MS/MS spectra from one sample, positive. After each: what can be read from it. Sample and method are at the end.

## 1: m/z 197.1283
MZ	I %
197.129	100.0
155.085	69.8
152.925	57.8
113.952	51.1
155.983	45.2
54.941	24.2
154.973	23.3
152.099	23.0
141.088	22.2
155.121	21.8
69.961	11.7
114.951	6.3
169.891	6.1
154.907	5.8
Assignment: Ion formula probably C10H17N2O2+. This ion alone may not settle the call. Much of the strong signal is not assigned to this ion. RT 12 s.

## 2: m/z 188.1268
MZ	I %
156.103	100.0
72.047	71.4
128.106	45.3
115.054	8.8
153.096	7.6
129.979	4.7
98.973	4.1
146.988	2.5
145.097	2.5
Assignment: Losses from the precursor: C2H4O2 to 128.106. No formula scored well. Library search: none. RT 14 s.

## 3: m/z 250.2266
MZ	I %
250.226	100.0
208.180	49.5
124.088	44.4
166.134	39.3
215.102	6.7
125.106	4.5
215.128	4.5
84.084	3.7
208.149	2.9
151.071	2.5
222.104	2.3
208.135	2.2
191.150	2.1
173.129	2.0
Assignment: Losses from the precursor: C3H6 to 208.180. Candidate ion formulas, none certain: C15H28N3+ 0.26. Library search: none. RT 17 s.

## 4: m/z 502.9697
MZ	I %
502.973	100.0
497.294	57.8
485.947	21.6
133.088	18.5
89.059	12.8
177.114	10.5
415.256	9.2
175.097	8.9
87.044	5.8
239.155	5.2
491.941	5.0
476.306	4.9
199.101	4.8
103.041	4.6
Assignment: Losses from the precursor: NH3 to 485.947. By mass alone: 89.059 C4H9O2+, 87.044 C4H7O2+. No formula scored well. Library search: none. RT 19 s.

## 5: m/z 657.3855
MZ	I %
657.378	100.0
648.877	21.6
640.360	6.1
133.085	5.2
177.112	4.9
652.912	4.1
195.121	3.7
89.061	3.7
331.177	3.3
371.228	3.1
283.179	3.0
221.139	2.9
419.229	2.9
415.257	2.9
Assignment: Losses from the precursor: NH3 to 640.360. By mass alone: 89.061 C4H9O2+. No formula scored well. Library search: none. RT 20 s.

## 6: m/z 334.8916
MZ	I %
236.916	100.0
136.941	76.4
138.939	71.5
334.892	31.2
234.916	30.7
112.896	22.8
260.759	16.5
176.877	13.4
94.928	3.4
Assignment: Likely inorganic or metal-containing ion. Confidence 0.80. RT 24 s.

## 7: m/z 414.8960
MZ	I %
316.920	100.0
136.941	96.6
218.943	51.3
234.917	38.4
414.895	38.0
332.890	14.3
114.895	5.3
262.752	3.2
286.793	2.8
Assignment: Likely inorganic or metal-containing ion. Confidence 0.80. RT 24 s.

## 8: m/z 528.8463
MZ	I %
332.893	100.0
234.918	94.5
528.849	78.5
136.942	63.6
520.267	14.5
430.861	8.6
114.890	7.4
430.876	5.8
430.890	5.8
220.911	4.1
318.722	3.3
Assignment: Likely inorganic or metal-containing ion. Confidence 0.80. RT 25 s.

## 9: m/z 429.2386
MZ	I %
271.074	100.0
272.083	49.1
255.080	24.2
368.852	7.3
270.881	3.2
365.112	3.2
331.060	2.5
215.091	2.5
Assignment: Candidate ion formulas, none certain: C22H38O6P+ 0.50. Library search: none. RT 29 s.

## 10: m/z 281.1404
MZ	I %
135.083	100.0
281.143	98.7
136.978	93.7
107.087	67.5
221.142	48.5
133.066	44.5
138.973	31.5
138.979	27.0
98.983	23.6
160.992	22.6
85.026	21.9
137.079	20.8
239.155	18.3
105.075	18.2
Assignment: Ion formula probably C15H21O5+. This scan alone may not settle the call. RT 29 s.

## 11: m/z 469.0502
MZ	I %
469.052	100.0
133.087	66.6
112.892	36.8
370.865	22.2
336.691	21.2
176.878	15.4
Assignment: Ion formula probably C25H18KO5S+. This ion alone may not settle the call. RT 31 s.

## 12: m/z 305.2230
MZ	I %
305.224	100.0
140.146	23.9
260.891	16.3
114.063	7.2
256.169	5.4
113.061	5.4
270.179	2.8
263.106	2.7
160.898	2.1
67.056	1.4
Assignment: Composition C18H29N2O2+; not identified further. This scan alone may not settle the call. RT 32 s.

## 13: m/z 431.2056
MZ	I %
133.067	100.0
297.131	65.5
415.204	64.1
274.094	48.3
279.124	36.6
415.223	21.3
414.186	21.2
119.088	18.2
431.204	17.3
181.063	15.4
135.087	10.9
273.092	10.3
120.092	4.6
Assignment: Composition C24H31O7+; not identified further. This scan alone may not settle the call. RT 37 s.

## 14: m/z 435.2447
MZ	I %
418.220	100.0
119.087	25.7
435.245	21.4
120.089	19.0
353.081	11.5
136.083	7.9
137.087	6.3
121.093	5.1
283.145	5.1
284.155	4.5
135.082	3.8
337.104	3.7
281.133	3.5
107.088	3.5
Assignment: Losses from the precursor: NH3 to 418.220. Candidate ion formulas, none certain: C22H35N4O3S+ 0.08. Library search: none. RT 37 s.

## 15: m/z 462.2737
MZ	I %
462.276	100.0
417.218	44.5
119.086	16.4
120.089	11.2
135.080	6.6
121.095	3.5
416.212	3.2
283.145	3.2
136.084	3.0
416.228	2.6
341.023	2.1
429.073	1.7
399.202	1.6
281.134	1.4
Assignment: Losses from the precursor: C2H7N to 417.218. By mass alone: 119.086 C9H11+. No formula scored well. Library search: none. RT 38 s.

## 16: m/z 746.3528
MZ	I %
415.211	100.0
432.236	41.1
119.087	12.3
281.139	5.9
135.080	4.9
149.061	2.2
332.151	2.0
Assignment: Candidate ion formulas, none certain: C42H52NO11+ 0.16; C35H56NO16+ 0.14. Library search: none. RT 40 s.

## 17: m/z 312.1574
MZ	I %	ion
312.161	100.0	C19H22NO3+ (precursor)
227.071	82.5	C14H11O3+
169.065	41.6	C12H9O+
141.071	32.3	C11H9+
199.073	18.3
295.195	13.9
112.074	11.6
197.057	11.1
131.052	4.6
209.057	4.4
115.051	3.2
170.080	2.6
59.055	2.3
103.059	2.0
Assignment: Composition C19H22NO3+; not identified further. Likely class: Benzodioxoles. This scan alone may not settle the call. Confidence 0.96. RT 44 s.

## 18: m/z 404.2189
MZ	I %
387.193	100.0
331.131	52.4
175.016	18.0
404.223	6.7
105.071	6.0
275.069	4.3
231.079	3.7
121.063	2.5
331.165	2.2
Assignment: Likely metal adduct ion. Confidence 0.57. RT 45 s.

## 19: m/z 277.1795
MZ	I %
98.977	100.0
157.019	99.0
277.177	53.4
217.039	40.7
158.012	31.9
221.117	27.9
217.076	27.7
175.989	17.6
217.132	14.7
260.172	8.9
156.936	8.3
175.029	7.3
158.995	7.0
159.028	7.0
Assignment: Probably not a sample metabolite as such: calcium adduct ion, CaC11H29N2O3+. Confidence 0.70. RT 53 s.

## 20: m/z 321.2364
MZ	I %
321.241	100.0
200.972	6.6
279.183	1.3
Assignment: Ion formula probably C18H34NaO3+. This ion alone may not settle the call. RT 58 s.

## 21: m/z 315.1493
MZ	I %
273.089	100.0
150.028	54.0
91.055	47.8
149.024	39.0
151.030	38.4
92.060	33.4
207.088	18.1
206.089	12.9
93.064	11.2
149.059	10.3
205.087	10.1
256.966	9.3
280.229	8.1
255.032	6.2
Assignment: Ion formula probably C19H21O4+. What was isolated is the M+2 isotope of that ion. RT 64 s.

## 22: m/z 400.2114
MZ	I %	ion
88.114	100.0
233.118	71.2	C14H17O3+
133.066	49.0	C9H9O+
400.213	20.2	C23H30NO5+ (precursor)
383.186	14.1	C23H27O5+
337.180	10.1	C22H25O3+
187.112	9.6	C13H15O+
159.117	5.0	C12H15+
88.075	4.9
249.118	4.4
105.069	3.9
337.988	3.8
119.090	3.7
365.314	3.4
Assignment: Ion formula probably C23H30NO5+. Confidence 0.72. RT 64 s.

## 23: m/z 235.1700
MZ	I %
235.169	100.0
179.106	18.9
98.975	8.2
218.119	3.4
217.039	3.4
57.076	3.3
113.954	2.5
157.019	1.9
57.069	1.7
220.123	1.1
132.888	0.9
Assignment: Ion C15H23O2+, likely [M+H]+ of C15H22O2; structure open. RT 73 s.

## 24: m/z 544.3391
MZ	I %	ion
544.343	100.0	C28H51NO7P+ (precursor)
184.074	28.0	C5H15NO4P+
102.127	10.6	C6H16N+
100.112	5.5	C6H14N+
526.332	3.3	C28H49NO6P+
101.109	2.6
104.111	2.0
88.115	1.2
Assignment: Ion C28H51NO7P+, likely [M+H]+ of C28H50NO7P; structure open. Likely class: Glycerophospholipids. Confidence 0.88. RT 75 s.

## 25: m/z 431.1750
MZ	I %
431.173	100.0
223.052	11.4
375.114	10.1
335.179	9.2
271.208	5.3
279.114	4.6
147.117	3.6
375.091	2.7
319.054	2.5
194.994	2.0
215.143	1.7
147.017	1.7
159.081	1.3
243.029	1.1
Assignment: Losses from the precursor: C4H8 to 375.114. By mass alone: 147.117 C11H15+. No formula scored well. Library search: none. RT 81 s.

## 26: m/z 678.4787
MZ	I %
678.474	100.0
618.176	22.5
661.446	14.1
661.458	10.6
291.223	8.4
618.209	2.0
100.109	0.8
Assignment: Ion formula probably C35H68NO11+. This scan alone may not settle the call. RT 82 s.

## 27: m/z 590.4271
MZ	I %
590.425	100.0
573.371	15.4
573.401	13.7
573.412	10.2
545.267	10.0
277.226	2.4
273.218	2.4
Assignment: Composition C31H60NO9+; not identified further. This scan alone may not settle the call. RT 85 s.

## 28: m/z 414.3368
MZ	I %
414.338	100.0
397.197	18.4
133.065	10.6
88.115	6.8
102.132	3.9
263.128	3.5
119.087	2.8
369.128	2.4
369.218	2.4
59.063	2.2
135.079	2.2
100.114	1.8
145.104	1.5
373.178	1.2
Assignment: By mass alone: 119.087 C9H11+, 100.114 C6H14N+. No formula scored well. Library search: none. RT 87 s.

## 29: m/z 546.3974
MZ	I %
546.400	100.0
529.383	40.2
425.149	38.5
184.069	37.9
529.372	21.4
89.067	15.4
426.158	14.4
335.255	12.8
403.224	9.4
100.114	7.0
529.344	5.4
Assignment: Losses from the precursor: NH3 to 529.372. By mass alone: 100.114 C6H14N+. No formula scored well. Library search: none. RT 87 s.

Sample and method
Sample origin: Homo sapiens
Run details: time: 7 days; material: white adipose tissue; dose: 1 uM; method: positive ion mode
Data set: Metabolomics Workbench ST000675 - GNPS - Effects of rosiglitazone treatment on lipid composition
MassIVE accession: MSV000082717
